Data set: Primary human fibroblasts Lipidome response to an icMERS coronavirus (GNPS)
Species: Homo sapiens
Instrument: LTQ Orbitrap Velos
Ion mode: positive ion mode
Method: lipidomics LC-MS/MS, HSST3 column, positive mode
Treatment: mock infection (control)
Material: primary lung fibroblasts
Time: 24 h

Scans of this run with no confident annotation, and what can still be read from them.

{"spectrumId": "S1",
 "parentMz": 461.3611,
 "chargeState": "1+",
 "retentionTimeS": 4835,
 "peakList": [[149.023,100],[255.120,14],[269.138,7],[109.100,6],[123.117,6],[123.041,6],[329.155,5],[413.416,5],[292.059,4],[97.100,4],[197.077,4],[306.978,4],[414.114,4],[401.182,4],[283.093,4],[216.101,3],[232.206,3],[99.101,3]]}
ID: Likely formula C29H48O4 ([M+H]+, ion C29H49O4+). Class: Benzene and substituted derivatives. This scan alone may not settle the call.
Assigned peaks: m/z 109.100 C8H13+; m/z 123.117 C9H15+; m/z 149.023 C8H5O3+
Candidates for C29H48O4 [M+H]+, with the chance of each: 1-O-decyl 2-O-undecyl benzene-1,2-dicarboxylate, CCCCCCCCCCCOC(=O)c1ccccc1C(=O)OCCCCCCCCCC, p=17%; 2-henicosoxycarbonylbenzoic acid, CCCCCCCCCCCCCCCCCCCCCOC(=O)c1ccccc1C(=O)O, p=13%; other, p=70%

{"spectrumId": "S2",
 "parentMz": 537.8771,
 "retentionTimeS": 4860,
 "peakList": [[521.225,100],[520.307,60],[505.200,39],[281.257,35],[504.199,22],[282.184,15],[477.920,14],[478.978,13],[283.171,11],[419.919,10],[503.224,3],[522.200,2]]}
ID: Likely inorganic or metal-containing ion. This scan alone may not settle the call.

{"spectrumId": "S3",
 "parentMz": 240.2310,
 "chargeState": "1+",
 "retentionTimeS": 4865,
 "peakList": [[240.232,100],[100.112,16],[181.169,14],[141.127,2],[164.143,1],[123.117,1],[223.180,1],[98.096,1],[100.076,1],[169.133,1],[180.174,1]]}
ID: Ion formula probably C15H30NO+.
Assigned peaks: m/z 100.112 C6H14N+ loss of C9H16O; m/z 123.117 C9H15+ loss of C6H15NO; m/z 141.127 C9H17O+ loss of C6H13N; m/z 240.232 C15H30NO+ precursor

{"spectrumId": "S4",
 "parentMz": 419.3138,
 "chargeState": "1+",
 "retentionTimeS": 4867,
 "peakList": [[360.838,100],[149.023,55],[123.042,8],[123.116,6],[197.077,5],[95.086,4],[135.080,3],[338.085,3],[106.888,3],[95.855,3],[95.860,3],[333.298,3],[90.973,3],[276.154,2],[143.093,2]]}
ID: Ion formula probably C26H43O4+. This scan alone may not settle the call. Much of the strong signal is not assigned to this ion.

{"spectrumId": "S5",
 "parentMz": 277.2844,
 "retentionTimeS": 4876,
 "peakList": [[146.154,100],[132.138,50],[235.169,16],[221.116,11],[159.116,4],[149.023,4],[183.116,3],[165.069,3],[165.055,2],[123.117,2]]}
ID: Low-mass fragments fit 146.154 C8H20NO+, 132.138 C7H18NO+. No confident formula. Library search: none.

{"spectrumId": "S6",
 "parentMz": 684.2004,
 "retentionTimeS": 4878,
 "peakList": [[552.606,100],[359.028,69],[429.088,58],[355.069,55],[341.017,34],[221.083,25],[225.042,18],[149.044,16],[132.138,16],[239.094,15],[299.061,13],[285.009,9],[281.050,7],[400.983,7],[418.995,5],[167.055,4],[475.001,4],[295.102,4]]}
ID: Likely siloxane background ion.

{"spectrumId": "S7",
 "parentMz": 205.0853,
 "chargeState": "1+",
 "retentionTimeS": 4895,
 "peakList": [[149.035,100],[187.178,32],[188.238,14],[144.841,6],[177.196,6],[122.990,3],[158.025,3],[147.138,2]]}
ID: Ion formula probably C12H13O3+. This scan alone may not settle the call. Much of the strong signal is not assigned to this ion.

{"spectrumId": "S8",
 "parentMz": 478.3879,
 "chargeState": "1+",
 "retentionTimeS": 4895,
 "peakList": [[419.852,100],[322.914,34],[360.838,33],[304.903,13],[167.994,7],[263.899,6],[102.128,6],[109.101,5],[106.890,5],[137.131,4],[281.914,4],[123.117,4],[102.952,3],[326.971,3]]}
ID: Ion formula probably C29H52NO4+. Another ion of the same compound would help confirm this. Much of the strong signal is not assigned to this ion.

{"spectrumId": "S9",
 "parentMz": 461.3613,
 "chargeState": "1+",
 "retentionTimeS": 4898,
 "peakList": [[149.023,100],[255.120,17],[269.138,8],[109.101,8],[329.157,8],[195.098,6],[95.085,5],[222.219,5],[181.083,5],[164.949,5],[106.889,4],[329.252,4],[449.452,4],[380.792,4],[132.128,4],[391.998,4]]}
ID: Ion formula probably C29H49O4+. This scan alone may not settle the call.
Assigned peaks: m/z 95.085 C7H11+; m/z 109.101 C8H13+; m/z 149.023 C8H5O3+
Candidates for C29H48O4 [M+H]+, with the chance of each: 1-O-decyl 2-O-undecyl benzene-1,2-dicarboxylate, CCCCCCCCCCCOC(=O)c1ccccc1C(=O)OCCCCCCCCCC, p=14%; 1-O-decyl 2-O-(9-methyldecyl) benzene-1,2-dicarboxylate, CCCCCCCCCCOC(=O)c1ccccc1C(=O)OCCCCCCCCC(C)C, p=5%; 2-O-heptan-2-yl 1-O-tetradecyl benzene-1,2-dicarboxylate, CCCCCCCCCCCCCCOC(=O)c1ccccc1C(=O)OC(C)CCCCC, p=5%; 1-O-hexadecyl 2-O-(3-methylbutyl) benzene-1,2-dicarboxylate, CCCCCCCCCCCCCCCCOC(=O)c1ccccc1C(=O)OCCC(C)C, p=4%; CCCCCCCCCCCCCOC(=O)c1ccccc1C(=O)OC(C)CCCC(C)C, p=3%; other, p=69%

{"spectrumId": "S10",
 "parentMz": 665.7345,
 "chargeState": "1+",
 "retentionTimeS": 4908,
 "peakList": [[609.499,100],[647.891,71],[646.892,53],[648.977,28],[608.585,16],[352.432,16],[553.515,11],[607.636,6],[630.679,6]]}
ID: Likely inorganic or metal-containing ion. This scan alone may not settle the call.

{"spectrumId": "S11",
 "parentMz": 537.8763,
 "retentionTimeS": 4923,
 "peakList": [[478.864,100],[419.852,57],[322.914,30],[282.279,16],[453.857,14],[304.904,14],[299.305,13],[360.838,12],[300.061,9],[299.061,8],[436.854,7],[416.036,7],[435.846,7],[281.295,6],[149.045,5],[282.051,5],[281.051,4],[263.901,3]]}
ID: Likely inorganic or metal-containing ion.

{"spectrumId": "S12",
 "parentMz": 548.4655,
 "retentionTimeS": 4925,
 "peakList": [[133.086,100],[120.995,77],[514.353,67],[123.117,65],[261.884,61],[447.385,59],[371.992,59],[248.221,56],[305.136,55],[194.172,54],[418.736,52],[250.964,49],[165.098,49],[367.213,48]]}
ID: Ion formula probably C34H62NO4+. This scan alone may not settle the call.

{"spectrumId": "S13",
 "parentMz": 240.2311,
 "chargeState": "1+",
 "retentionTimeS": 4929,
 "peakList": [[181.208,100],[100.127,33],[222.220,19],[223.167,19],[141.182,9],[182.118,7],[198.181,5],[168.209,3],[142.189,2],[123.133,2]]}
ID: Ion formula probably C15H30NO+. This scan alone may not settle the call. Much of the strong signal is not assigned to this ion.

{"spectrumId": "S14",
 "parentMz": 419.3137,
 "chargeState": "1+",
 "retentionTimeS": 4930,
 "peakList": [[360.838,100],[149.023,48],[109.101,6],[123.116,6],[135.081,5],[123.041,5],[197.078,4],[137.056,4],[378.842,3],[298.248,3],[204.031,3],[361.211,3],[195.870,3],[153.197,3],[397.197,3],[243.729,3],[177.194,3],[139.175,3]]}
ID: Ion formula probably C26H43O4+. This scan alone may not settle the call. Much of the strong signal is not assigned to this ion.

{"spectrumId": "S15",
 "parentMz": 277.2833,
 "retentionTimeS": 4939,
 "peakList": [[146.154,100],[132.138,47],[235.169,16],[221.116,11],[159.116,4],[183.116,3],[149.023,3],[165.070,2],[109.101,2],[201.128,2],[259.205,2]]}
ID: Low-mass fragments fit 146.154 C8H20NO+, 132.138 C7H18NO+. No confident formula. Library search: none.

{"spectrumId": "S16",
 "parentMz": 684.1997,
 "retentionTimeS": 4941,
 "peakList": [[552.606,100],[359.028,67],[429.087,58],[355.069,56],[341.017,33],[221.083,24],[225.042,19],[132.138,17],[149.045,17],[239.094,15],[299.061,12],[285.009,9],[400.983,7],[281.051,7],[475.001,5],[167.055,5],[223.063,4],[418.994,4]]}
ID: Likely siloxane background ion.

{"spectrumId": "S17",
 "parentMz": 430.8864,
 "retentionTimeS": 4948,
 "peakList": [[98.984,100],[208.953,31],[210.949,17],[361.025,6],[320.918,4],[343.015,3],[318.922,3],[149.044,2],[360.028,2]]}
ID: Likely inorganic or metal-containing ion.

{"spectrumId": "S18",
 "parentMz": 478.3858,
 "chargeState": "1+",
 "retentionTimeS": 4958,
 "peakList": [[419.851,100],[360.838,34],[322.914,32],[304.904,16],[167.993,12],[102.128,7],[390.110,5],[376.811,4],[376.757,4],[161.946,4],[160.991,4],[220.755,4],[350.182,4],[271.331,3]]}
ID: Ion formula probably C29H52NO4+. This scan alone may not settle the call. Much of the strong signal is not assigned to this ion.

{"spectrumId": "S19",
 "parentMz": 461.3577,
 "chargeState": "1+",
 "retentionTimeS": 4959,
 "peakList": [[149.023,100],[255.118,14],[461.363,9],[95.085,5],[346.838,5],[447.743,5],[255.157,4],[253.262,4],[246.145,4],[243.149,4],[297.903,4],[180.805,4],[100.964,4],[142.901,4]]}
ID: Likely formula C29H48O4 ([M+H]+, ion C29H49O4+). Class: Benzene and substituted derivatives. This scan alone may not settle the call.
Assigned peaks: m/z 95.085 C7H11+; m/z 149.023 C8H5O3+; m/z 255.157 C14H23O4+; m/z 461.363 C29H49O4+ precursor
Candidates for C29H48O4 [M+H]+, with the chance of each: 1-O-decyl 2-O-undecyl benzene-1,2-dicarboxylate, CCCCCCCCCCCOC(=O)c1ccccc1C(=O)OCCCCCCCCCC, p=20%; CCCCCCCCCCCCCCOC(=O)c1ccccc1C(=O)OC(C(C)C)C(C)C, p=3%; 2-O-heptan-2-yl 1-O-tetradecyl benzene-1,2-dicarboxylate, CCCCCCCCCCCCCCOC(=O)c1ccccc1C(=O)OC(C)CCCCC, p=3%; other, p=74%

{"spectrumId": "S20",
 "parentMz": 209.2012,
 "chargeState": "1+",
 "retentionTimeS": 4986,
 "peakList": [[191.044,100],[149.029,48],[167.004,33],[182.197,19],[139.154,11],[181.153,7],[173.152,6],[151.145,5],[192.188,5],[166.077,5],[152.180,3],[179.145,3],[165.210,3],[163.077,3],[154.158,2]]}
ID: The ion is C13H25N2+. This scan alone may not settle the call. Much of the strong signal is not assigned to this ion.

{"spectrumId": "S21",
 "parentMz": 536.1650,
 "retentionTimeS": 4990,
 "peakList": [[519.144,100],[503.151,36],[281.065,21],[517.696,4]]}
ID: Likely siloxane background ion. This scan alone may not settle the call.

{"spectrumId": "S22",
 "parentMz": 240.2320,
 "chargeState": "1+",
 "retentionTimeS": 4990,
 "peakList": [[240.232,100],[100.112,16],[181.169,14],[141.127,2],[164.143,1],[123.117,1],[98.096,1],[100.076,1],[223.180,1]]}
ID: Ion formula probably C15H30NO+.
Assigned peaks: m/z 98.096 C6H12N+ loss of C9H18O; m/z 100.076 C5H10NO+ loss of C10H20; m/z 100.112 C6H14N+ loss of C9H16O; m/z 123.117 C9H15+ loss of C6H15NO; m/z 141.127 C9H17O+ loss of C6H13N; m/z 240.232 C15H30NO+ precursor

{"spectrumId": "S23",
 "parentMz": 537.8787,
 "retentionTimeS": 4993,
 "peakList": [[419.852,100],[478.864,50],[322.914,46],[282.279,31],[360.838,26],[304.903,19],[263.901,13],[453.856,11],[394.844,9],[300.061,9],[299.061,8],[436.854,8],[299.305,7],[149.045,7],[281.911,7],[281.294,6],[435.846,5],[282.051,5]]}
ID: Likely inorganic or metal-containing ion.

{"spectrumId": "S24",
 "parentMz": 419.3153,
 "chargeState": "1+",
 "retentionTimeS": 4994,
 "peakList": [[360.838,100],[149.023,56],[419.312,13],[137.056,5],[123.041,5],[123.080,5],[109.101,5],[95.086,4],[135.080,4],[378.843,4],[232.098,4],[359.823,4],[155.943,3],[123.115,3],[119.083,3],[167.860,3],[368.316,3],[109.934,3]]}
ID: Likely formula C26H42O4 ([M+H]+, ion C26H43O4+). Much of the strong signal is not assigned to this ion.

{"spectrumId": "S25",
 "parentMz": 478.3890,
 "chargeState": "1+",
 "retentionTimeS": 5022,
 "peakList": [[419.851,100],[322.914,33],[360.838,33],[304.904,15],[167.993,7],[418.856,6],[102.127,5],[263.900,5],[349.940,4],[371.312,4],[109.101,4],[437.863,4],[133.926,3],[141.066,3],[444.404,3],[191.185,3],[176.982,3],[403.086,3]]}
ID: Ion formula probably C29H52NO4+. This scan alone may not settle the call. Much of the strong signal is not assigned to this ion.
